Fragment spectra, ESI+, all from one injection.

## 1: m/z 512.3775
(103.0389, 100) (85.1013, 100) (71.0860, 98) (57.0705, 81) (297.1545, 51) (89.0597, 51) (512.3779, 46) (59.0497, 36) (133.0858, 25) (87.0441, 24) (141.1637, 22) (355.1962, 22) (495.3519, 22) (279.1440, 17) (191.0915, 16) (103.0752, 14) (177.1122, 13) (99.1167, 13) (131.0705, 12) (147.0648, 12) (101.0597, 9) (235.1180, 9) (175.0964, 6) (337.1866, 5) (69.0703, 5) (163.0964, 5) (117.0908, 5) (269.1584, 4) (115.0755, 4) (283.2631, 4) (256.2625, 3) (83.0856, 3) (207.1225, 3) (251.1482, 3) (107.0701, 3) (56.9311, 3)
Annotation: Best ion formula, uncertain: C25H54NO9+. Estimated probability 0.62. RT 13.9 min. Collision energy 30.
Peaks: 57.0705: C4H9+; 59.0497: C3H7O+; 69.0703: C5H9+; 71.0860: C5H11+; 85.1013: C6H13+; 87.0441: C4H7O2+; 89.0597: C4H9O2+; 99.1167: C7H15+; 101.0597: C5H9O2+; 103.0389: C4H7O3+; 103.0752: C5H11O2+; 117.0908: C6H13O2+; 131.0705: C6H11O3+; 141.1637: C10H21+; 147.0648: C6H11O4+; 163.0964: C7H15O4+; 175.0964: C8H15O4+; 177.1122: C8H17O4+; 191.0915: C8H15O5+; 235.1180: C10H19O6+; 269.1584: C11H25O7+; 279.1440: C12H23O7+; 297.1545: C12H25O8+; 355.1962: C15H31O9+; 495.3519: C25H51O9+; 512.3779: precursor

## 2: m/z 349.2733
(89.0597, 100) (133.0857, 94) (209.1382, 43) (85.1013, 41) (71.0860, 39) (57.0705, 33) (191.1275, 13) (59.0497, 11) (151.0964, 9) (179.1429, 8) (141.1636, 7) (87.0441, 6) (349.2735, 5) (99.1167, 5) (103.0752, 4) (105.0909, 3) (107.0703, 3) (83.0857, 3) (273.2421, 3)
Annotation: Small ions: 141.1636 C10H21+, 89.0597 C4H9O2+, 87.0441 C4H7O2+, 85.1013 C6H13+, 71.0860 C5H11+, 59.0497 C3H7O+, 57.0705 C4H9+. The spectrum may be mixed. RT 13.9 min. Collision energy 30.

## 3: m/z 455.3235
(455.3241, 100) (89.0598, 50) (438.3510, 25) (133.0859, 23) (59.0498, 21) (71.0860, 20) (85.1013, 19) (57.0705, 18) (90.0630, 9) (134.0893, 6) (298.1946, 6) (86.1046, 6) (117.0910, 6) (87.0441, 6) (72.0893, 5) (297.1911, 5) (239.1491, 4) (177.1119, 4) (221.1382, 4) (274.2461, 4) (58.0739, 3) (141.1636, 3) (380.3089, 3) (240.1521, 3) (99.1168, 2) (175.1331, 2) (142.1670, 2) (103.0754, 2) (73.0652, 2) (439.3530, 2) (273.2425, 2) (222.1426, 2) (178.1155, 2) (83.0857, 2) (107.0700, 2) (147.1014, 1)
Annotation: Ion C26H44N2NaO3+, likely [M+Na]+ of C26H44N2O3; structure open. Another ion of the same compound would help confirm this. Estimated probability 0.85. RT 13.8 min. Collision energy 30.
Peaks: 57.0705: C4H9+; 59.0498: C3H7O+; 71.0860: C5H11+; 73.0652: C4H9O+; 85.1013: C6H13+; 87.0441: C4H7O2+; 99.1168: C7H15+; 103.0754: C5H11O2+; 117.0910: C6H13O2+; 141.1636: C10H21+; 175.1331: C9H19O3+; 455.3241: precursor

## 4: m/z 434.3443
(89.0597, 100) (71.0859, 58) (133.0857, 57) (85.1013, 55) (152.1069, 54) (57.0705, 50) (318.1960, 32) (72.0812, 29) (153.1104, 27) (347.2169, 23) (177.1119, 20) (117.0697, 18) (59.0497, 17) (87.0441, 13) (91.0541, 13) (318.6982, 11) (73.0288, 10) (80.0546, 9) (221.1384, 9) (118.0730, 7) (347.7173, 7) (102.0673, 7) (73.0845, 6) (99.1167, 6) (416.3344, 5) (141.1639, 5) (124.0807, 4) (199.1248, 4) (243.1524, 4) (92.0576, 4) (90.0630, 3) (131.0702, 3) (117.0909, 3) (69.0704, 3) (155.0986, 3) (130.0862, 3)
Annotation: Ion C26H45N2O3+, likely [M+H]+ of C26H44N2O3; structure open. Likely class: Carboxylic acids and derivatives. The selected precursor is its M+1 isotope peak. Estimated probability 0.81. The spectrum may be mixed. RT 13.8 min. Collision energy 30.

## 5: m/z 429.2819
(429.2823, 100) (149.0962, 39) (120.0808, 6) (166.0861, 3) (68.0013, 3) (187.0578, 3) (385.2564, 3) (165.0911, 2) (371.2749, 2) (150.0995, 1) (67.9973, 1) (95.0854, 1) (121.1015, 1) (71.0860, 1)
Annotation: Small ions: 149.0962 C10H13O+, 120.0808 C8H10N+. RT 13.9 min. Collision energy 30.

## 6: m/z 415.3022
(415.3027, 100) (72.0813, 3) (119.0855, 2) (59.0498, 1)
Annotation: Ion formula C21H44NaO6+; adduct and structure open. Another ion of the same compound would help confirm this. RT 13.8 min. Collision energy 30.

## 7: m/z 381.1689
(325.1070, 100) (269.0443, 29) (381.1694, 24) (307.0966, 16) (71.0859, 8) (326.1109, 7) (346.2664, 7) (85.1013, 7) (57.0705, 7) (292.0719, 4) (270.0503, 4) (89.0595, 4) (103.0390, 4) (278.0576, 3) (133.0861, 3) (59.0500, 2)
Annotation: Ion C23H25O5+, likely [M+H]+ of C23H24O5; structure open. Estimated probability 0.82. RT 13.9 min. Collision energy 30.
Peaks: 57.0705: C4H9+; 71.0859: C5H11+; 85.1013: C6H13+; 269.0443: C15H9O5+; 307.0966: C19H15O4+; 325.1070: C19H17O5+; 381.1694: precursor

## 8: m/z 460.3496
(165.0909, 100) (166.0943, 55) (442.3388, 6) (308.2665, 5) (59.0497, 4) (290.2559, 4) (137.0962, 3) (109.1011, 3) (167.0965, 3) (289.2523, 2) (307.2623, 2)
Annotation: Ion C29H47O4+, likely [M+H]+ of C29H46O4; structure open. The selected precursor is its M+1 isotope peak. Estimated probability 0.83. RT 13.9 min. Collision energy 30.

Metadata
MS platform: Thermo Scientific Q Exactive Plus
